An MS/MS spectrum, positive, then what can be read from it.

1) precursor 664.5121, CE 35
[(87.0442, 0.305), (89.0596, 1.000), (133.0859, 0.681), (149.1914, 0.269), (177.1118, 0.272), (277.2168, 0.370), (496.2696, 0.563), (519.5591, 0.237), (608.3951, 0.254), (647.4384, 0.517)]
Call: Small ions: 89.0596 C4H9O2+, 87.0442 C4H7O2+. Retention time: 68 s.

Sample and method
Organism or sample type: Homo sapiens
Instrument: Obitrap ID-X Tribrid
Study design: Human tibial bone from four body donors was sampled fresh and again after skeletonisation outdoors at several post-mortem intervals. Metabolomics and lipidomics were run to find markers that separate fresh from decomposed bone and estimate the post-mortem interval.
Material: tibial bone
Clinical group: deceased body donor
Time: 2-10 days (fresh, pre-placement)
Decomposition stage: Fresh
Method: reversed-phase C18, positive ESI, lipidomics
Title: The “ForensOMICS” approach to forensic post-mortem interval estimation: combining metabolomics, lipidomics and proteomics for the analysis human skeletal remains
